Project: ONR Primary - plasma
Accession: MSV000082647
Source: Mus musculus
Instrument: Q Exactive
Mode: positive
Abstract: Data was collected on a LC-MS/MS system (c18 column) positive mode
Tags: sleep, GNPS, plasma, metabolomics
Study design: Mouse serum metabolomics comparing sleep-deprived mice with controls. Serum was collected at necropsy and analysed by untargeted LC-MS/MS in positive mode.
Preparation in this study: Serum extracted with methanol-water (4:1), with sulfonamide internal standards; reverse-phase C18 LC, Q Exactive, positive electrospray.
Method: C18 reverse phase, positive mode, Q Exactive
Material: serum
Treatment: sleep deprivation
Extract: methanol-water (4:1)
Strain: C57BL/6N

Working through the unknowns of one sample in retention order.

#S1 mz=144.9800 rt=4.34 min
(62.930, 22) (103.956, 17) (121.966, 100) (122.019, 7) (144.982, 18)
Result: Likely inorganic or metal-containing ion. This scan alone may not settle the call.

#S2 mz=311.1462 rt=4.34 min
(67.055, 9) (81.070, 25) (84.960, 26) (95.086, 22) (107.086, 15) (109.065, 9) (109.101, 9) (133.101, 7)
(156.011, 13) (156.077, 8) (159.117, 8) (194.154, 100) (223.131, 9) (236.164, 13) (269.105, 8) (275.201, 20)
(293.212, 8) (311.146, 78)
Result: Peaks explained: 95.086 C7H11+, 81.070 C6H9+. Tentative composition C14H24NaO6+.

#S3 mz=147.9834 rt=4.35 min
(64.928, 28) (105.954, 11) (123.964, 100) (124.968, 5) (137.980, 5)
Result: Likely inorganic or metal-containing ion.

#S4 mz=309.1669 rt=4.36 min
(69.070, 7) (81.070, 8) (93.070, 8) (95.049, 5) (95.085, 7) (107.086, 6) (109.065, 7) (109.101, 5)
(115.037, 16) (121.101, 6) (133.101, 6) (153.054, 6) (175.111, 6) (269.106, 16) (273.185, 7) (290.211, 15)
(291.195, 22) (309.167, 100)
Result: Tentative composition C12H25N2O7+. May be an in-source fragment.

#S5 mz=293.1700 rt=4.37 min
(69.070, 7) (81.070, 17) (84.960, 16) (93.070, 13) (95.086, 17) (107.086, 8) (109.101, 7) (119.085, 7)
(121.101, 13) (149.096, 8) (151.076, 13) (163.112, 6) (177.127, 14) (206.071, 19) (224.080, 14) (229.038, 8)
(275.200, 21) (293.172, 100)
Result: Low-mass fragments fit 95.086 C7H11+, 93.070 C7H9+, 81.070 C6H9+.

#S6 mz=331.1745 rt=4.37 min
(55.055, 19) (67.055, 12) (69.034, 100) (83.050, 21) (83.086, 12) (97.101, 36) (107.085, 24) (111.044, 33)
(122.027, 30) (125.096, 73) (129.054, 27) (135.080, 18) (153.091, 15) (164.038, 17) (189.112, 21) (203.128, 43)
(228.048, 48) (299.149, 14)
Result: Mass differences fit CH4O to 299.149. Fragment formulas: 203.128 C10H19O4+, 129.054 C6H9O3+, 125.096 C8H13O+, 111.044 C6H7O2+, 97.101 C7H13+, 69.034 C4H5O+. Ion C16H27O7+, likely [M+H]+ of C16H26O7; structure open.
Structure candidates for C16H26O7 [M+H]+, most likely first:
  19% COC(=O)CCCCCCCC(=O)OC1COC2C(O)COC12 (in silico)
  81% not listed

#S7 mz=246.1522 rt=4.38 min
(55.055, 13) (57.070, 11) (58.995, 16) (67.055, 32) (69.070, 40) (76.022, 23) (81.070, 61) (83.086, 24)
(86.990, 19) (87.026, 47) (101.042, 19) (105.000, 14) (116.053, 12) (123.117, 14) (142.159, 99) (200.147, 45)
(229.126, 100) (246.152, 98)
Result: Mass differences fit NH3 to 229.126, CH2O2 to 200.147. Likely 2-octyl-1,3-thiazolidine-4-carboxylic acid, CCCCCCCCC1NC(C(=O)O)CS1 (C12H23NO2S, [M+H]+).
Structure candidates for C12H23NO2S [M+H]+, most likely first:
  70% 2-octyl-1,3-thiazolidine-4-carboxylic acid, CCCCCCCCC1NC(C(=O)O)CS1
  30% not listed

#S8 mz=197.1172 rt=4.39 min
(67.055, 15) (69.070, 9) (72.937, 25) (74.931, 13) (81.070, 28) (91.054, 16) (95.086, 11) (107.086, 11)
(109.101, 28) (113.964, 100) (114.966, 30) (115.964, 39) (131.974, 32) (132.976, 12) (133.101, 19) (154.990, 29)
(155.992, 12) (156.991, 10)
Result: Mass differences fit CH2O2 + H2O to 133.101. Tentative composition C11H17O3+. The call may need more than this one scan. Much of the strong signal is not assigned to this ion.

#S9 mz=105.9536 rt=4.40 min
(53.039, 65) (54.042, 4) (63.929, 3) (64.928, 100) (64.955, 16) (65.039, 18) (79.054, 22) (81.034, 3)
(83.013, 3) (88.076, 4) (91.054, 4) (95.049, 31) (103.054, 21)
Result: Likely inorganic or metal-containing ion. This scan alone may not settle the call.

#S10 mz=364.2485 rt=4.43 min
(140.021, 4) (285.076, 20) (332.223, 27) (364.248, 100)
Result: Mass differences fit CH4O to 332.223. Tentative composition C21H34NO4+.
Structure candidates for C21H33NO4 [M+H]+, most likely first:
  8% COCC1CCCN1CC1C(=O)OC2CC3(C)CCCC4(CO4)C3CC21
  4% COC(=O)C(C)C(CCO)c1noc(C2CC(CC(C)C)C2)c1C1CC1
  88% not listed

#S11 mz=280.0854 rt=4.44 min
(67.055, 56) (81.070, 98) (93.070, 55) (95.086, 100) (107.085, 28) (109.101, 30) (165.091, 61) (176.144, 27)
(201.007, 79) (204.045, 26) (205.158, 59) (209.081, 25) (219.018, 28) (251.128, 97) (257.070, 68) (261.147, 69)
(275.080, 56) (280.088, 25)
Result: Low-mass fragments fit 95.086 C7H11+, 81.070 C6H9+, 67.055 C5H7+.

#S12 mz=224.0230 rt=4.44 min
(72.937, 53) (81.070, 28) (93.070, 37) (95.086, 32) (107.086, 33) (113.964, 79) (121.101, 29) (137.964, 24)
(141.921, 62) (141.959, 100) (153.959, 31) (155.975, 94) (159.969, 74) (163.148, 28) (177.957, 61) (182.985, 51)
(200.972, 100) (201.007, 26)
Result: Likely inorganic or metal-containing ion.

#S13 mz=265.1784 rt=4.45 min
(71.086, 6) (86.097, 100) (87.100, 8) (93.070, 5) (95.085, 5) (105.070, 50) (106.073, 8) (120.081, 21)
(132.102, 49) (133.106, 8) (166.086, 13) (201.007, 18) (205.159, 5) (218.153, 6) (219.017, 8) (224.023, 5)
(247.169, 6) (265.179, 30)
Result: Low-mass fragments fit 105.070 C8H9+, 86.097 C5H12N+, 71.086 C5H11+. Often a marker: 86.097 (leucine or isoleucine immonium); isomers are possible.

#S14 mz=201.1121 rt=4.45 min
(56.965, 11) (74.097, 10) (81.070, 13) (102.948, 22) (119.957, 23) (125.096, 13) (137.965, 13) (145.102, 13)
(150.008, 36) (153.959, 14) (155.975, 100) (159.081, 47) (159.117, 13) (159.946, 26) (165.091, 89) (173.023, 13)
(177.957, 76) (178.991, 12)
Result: Mass differences fit 2 H2O to 165.091. Tentative composition C10H17O4+. This scan alone may not settle the call. Much of the strong signal is not assigned to this ion.

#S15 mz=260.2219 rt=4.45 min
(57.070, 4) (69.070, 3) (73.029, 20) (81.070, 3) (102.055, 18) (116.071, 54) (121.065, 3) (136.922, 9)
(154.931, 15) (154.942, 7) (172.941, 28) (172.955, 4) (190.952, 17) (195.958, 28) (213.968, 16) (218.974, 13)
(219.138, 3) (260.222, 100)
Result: [M+H]+ of C14H29NO3; a weak lead is CCCCCCCCCCNC(C(=O)O)C(C)O or something close to it.
